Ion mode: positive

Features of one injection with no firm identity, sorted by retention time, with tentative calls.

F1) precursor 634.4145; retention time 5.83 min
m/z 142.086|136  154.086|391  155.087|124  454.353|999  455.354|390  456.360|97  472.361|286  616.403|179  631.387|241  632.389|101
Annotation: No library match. No confident formula. Mass differences fit H2O to 616.403, C6H10O5 to 472.361. By mass alone: 154.086 C8H12NO2+, 142.086 C7H12NO2+.

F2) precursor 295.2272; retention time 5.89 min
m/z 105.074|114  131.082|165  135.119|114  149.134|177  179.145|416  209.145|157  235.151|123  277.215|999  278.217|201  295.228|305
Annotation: The ion is C18H31O3+.

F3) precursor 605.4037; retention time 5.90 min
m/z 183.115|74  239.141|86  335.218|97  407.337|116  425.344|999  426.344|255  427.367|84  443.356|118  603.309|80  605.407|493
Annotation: Ion formula probably C35H57O8+. This scan alone may not settle the call.

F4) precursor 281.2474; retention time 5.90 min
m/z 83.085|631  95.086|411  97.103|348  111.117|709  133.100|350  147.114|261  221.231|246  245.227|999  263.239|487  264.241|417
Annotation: The ion is C18H33O2+. This scan alone may not settle the call.

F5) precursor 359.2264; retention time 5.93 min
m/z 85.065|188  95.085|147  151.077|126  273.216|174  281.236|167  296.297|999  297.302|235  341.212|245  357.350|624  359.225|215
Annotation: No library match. No confident formula. By mass alone: 95.085 C7H11+.

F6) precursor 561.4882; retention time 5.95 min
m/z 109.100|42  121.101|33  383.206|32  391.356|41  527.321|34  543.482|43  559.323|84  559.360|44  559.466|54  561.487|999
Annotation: Ion formula probably C36H65O4+.

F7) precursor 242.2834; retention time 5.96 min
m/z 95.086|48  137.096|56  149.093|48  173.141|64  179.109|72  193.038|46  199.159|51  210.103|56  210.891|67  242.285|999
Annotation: Ion formula probably C16H36N+. This scan alone may not settle the call.

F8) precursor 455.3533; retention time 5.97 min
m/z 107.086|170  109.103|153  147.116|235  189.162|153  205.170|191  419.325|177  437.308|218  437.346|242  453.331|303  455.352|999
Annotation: Fragments: 189.162 C14H21+, 147.116 C11H15+. Ion formula probably C30H47O3+. Much of the strong signal is not assigned to this ion.

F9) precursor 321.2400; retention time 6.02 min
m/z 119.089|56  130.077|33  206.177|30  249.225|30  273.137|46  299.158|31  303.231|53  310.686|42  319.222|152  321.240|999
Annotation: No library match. No confident formula.

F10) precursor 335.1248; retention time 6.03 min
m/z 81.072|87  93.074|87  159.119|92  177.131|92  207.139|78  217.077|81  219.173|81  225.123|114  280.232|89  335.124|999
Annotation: The ion is C19H20NaO4+. This ion alone may not settle the call.

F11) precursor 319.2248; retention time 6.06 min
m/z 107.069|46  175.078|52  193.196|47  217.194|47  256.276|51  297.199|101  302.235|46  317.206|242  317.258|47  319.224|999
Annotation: The ion is C18H32NaO3+. This ion alone may not settle the call.

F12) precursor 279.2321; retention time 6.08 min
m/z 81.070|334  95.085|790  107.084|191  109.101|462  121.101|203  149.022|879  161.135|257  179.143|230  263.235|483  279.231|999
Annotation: The ion is C18H31O2+.

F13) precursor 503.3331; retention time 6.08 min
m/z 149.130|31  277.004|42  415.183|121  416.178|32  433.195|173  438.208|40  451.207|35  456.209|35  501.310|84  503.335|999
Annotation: Ion formula probably C28H48NaO6+. This scan alone may not settle the call.

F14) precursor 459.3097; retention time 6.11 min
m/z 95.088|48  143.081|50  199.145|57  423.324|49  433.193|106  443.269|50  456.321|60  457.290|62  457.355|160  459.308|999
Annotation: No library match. No confident formula. By mass alone: 143.081 C6H11N2O2+.

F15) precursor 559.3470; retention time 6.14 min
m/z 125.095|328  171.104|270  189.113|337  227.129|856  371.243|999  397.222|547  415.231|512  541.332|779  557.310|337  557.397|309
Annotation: Ion formula probably C29H51O10+. This scan alone may not settle the call.

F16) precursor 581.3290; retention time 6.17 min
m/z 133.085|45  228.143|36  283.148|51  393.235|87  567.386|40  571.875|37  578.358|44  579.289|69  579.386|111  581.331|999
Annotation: The ion is C29H50NaO10+. This scan alone may not settle the call.

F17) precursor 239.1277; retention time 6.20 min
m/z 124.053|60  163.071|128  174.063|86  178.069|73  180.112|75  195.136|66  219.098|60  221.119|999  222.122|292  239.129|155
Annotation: C13H19O4+; most likely C13H18O4 as [M+H]+. No structure assigned.

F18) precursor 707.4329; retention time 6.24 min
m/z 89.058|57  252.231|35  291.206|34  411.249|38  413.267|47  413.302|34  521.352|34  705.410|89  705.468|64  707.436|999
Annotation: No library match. No confident formula.

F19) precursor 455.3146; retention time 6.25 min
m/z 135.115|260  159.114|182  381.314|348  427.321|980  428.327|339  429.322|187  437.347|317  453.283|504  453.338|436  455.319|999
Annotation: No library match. No confident formula. Mass differences fit C2H2O3 to 381.314.

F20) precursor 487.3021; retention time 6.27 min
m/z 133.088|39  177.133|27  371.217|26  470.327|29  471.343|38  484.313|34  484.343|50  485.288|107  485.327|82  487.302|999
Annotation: Ion formula probably C27H44NaO6+.

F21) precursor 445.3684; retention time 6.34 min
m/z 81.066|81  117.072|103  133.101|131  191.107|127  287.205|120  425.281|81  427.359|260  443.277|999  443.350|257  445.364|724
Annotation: Ion formula probably C29H49O3+.

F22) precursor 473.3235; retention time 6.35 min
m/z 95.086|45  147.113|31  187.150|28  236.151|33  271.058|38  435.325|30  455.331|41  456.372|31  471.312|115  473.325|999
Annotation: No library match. No confident formula. By mass alone: 147.113 C6H15N2O2+, 95.086 C7H11+.

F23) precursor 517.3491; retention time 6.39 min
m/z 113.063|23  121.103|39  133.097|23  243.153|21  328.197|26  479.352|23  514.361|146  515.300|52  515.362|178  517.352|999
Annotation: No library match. No confident formula. By mass alone: 133.097 C5H13N2O2+.

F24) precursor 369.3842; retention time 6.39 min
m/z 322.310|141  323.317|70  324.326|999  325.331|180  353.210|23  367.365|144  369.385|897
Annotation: [M+H]+ of C23H48N2O; probably Stearamidopropyl dimethylamine, CCCCCCCCCCCCCCCCCC(=O)NCCCN(C)C or a near isomer. Likely class: Fatty Acyls. This scan alone may not settle the call.
Possible structures for C23H48N2O [M+H]+ (probability): Stearamidopropyl dimethylamine, CCCCCCCCCCCCCCCCCC(=O)NCCCN(C)C: 0.76 | something else: 0.24

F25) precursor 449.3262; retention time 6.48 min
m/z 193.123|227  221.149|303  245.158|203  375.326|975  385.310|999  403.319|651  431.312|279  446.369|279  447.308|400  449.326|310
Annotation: Fragment formulas: 403.319 C26H43O3+, 385.310 C26H41O2+, 375.326 C25H43O2+. The ion is C27H45O5+.

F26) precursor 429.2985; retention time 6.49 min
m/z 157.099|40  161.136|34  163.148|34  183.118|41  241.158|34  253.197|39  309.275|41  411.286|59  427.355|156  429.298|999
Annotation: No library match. No confident formula. By mass alone: 163.148 C12H19+.

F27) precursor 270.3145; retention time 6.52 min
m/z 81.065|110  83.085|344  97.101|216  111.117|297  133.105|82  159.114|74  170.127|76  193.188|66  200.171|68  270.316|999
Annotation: Ion formula probably C18H40N+. This scan alone may not settle the call.

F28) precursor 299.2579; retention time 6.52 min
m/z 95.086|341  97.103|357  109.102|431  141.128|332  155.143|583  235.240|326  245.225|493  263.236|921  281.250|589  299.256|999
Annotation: The ion is C18H35O3+. This scan alone may not settle the call.

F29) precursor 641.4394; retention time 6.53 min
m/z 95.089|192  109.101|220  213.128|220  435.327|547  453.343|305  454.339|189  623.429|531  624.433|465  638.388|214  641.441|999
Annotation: Ion formula probably C39H61O7+. This scan alone may not settle the call.

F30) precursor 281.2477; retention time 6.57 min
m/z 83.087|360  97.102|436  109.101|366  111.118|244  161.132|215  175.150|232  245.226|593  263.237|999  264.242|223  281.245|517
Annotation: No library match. Tentative formulas, best first: C18H33O2+, score 0.85. Mass differences fit H2O to 263.237, 2 H2O to 245.226. By mass alone: 109.101 C8H13+, 97.102 C7H13+.
